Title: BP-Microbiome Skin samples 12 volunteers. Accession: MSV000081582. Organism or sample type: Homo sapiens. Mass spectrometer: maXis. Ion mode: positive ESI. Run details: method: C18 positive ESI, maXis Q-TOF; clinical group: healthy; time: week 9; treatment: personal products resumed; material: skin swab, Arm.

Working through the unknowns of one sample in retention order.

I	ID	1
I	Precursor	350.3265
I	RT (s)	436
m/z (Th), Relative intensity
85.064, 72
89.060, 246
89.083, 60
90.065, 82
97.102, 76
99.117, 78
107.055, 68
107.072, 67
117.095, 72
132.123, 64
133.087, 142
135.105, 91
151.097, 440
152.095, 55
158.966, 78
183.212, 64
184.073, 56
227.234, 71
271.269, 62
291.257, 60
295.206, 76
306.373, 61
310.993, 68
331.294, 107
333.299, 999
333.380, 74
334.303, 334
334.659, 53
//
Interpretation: [M+NH4]+ of C19H40O4; a weak lead is 2-[2-(2-tridecoxyethoxy)ethoxy]ethanol, CCCCCCCCCCCCCOCCOCCOCCO or something close to it. Estimated probability 0.51.
Candidates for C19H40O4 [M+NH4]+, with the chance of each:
  0.51 2-[2-(2-tridecoxyethoxy)ethoxy]ethanol, CCCCCCCCCCCCCOCCOCCOCCO
  0.49 not listed
Fragment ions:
  85.064 C5H9O+
  97.102 C7H13+
  99.117 C7H15+
  151.097 C6H15O4+
  333.299 C19H41O4+ loss of NH3

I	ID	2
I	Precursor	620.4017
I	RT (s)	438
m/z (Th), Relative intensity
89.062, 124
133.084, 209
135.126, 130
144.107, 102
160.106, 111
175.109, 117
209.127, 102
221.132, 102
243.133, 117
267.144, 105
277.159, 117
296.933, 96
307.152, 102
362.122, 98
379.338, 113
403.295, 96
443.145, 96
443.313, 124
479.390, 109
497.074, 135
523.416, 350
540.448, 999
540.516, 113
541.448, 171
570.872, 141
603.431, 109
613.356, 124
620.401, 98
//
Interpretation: Tentative composition C28H62NO11S+. This ion alone may not settle the call.

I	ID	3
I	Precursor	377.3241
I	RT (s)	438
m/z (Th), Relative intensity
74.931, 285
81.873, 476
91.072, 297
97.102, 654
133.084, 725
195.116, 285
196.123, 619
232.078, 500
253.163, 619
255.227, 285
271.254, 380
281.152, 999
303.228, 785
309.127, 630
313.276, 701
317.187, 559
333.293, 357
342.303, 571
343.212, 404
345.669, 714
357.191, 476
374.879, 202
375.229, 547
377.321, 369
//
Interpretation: Tentative composition C21H45O5+. This scan alone may not settle the call. Some main peaks are unassigned, so the spectrum may be mixed.

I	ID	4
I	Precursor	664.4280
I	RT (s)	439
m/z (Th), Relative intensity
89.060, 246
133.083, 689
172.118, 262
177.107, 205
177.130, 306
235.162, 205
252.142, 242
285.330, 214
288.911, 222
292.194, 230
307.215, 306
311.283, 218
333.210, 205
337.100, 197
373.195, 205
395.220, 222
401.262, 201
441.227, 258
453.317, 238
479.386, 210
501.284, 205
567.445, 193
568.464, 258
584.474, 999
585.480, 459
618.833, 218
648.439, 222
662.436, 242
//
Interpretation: Tentative composition C30H66NO12S+. This spectrum alone may not be enough to confirm it.

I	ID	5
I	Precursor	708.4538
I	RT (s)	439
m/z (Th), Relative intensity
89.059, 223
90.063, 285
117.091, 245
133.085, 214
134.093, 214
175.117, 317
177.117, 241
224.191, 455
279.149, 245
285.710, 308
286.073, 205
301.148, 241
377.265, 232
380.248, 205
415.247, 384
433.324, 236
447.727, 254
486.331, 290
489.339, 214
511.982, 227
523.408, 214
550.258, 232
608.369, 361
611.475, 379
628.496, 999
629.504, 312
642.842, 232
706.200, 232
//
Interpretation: Neutral losses: SO3 to 628.496. Fragments with one fitting formula: 89.059 C4H9O2+. Commonly read as 89.059 (polyethylene glycol unit), though other structures fit. Formula: undetermined. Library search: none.

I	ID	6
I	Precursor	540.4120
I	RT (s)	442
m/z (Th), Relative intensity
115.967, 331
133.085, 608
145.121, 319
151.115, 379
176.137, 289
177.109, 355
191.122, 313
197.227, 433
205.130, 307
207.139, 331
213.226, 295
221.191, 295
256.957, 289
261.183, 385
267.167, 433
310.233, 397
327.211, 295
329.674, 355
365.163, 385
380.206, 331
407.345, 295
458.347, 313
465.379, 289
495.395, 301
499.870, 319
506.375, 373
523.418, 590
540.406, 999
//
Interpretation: Tentative composition C27H58NO9+. This spectrum alone may not be enough to confirm it. Some main peaks are unassigned, so the spectrum may be mixed.

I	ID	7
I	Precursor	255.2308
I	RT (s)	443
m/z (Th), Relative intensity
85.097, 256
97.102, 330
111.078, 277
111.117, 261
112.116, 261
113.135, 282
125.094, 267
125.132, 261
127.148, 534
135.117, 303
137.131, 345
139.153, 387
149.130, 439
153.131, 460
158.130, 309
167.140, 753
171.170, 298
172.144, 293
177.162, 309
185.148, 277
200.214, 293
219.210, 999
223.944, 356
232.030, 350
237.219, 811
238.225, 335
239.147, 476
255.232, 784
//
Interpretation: Tentatively the lipid FA 16:1 (C16H30O2, [M+H]+). Some main peaks are unassigned, so the spectrum may be mixed.

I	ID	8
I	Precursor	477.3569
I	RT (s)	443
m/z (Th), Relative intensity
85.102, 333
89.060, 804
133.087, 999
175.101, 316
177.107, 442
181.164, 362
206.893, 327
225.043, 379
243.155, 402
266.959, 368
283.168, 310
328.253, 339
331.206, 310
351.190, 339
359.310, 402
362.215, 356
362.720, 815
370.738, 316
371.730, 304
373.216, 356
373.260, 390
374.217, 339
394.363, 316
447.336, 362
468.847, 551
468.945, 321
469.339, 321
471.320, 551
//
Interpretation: Tentative composition C29H49O5+. This scan alone may not settle the call. Some main peaks are unassigned, so the spectrum may be mixed.

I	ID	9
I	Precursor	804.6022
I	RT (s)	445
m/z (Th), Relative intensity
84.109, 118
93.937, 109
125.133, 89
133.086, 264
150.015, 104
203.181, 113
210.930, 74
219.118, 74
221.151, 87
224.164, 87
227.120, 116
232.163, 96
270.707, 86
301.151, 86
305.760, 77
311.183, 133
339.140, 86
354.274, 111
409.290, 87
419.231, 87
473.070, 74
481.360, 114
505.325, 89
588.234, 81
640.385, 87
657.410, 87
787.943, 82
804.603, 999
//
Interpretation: Fragments with one fitting formula: 125.133 C9H17+. Formula: undetermined. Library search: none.

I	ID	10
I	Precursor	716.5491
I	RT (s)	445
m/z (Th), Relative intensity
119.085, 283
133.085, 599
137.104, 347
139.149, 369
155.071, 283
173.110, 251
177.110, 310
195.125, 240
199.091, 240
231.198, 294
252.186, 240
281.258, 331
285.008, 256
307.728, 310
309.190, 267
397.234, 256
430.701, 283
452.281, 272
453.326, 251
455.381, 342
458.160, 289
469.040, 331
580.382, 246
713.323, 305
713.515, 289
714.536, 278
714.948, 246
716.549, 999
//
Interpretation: Tentative composition C36H78NO12+. This scan alone may not settle the call. Some main peaks are unassigned, so the spectrum may be mixed.

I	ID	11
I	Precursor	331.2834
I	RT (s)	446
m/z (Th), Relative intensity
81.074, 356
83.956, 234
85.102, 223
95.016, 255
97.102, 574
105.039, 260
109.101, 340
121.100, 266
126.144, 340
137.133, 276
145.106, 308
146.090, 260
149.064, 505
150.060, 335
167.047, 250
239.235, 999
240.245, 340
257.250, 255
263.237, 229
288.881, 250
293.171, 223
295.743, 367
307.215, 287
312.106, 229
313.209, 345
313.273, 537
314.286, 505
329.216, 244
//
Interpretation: Tentative composition C19H39O4+. Some main peaks are unassigned, so the spectrum may be mixed.

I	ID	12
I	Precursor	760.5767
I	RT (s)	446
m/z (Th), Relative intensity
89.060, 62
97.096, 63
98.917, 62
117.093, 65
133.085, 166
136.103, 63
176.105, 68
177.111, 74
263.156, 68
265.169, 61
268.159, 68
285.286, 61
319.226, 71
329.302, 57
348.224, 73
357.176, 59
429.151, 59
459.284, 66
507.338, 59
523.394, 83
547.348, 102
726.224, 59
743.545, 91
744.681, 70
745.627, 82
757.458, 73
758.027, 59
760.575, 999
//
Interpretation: Tentative composition C38H82NO13+. This scan alone may not settle the call.

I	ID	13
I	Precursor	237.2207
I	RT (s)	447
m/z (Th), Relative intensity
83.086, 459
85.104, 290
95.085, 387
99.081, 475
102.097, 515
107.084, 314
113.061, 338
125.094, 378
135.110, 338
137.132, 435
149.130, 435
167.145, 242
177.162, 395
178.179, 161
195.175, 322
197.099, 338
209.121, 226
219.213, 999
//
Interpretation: Neutral losses: C3H6 to 195.175. Fragments with one fitting formula: 137.132 C10H17+, 95.085 C7H11+, 83.086 C6H11+. Formula: undetermined. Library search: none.

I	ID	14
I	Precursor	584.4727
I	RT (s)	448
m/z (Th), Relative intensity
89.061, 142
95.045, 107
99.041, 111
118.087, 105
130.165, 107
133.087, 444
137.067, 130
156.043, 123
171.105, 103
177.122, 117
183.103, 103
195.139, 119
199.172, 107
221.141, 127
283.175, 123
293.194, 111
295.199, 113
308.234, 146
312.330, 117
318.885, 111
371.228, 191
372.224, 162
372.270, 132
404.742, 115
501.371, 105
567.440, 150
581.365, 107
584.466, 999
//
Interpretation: Fragments with one fitting formula: 118.087 C5H12NO2+, 89.061 C4H9O2+. Commonly read as 89.061 (polyethylene glycol unit), though other structures fit. Formula: undetermined. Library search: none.

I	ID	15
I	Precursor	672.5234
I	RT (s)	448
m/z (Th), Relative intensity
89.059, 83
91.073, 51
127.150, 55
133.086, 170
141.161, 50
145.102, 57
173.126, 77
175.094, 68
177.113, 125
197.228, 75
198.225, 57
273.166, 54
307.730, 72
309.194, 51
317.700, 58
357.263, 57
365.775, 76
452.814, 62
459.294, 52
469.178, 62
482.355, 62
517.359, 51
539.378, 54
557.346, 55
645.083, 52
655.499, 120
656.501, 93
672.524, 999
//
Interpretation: Tentative composition C34H74NO11+. This scan alone may not settle the call.

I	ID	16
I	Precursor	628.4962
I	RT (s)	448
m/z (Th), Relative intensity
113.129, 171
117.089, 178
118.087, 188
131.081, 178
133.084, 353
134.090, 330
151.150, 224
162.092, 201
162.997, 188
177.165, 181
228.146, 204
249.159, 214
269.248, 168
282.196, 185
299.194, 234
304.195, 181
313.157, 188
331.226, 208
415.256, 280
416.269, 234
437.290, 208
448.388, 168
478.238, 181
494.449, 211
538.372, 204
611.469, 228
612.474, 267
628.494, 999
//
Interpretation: Tentative composition C32H70NO10+. This scan alone may not settle the call. Some main peaks are unassigned, so the spectrum may be mixed.

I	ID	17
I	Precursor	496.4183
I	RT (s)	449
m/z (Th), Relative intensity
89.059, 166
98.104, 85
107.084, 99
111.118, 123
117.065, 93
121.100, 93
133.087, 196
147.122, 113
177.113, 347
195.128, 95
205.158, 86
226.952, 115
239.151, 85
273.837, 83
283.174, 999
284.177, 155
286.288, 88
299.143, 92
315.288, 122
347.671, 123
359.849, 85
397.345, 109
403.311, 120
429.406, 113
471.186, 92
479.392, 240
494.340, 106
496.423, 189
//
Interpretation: Likely formula C26H54O7 ([M+NH4]+, ion C26H58NO7+). This scan alone may not settle the call. Estimated probability 0.70.
Candidates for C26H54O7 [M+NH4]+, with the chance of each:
  0.27 3,6,9,12,15,18-Hexaoxadotriacontan-1-ol, CCCCCCCCCCCCCCOCCOCCOCCOCCOCCOCCO
  0.73 not listed
Fragment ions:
  107.084 C8H11+
  121.100 C9H13+
  205.158 C14H21O+
  283.174 C12H27O7+
  479.392 C26H55O7+ loss of NH3
  496.423 C26H58NO7+ (precursor)

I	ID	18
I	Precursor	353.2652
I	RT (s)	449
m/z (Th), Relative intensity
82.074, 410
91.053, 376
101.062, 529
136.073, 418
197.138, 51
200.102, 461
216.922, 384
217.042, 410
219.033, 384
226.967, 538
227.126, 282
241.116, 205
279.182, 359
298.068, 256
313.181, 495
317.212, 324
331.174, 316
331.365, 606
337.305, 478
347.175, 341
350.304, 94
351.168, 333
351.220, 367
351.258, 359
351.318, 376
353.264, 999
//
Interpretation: Tentative composition C19H38NaO4+. This ion alone may not settle the call. Some main peaks are unassigned, so the spectrum may be mixed.

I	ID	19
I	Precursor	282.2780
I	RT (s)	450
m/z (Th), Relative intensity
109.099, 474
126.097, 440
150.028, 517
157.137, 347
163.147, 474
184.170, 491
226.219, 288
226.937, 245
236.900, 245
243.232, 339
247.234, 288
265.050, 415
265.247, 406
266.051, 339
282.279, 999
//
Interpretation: Composition C18H36NO+; not identified further. This scan alone may not settle the call. Some main peaks are unassigned, so the spectrum may be mixed.
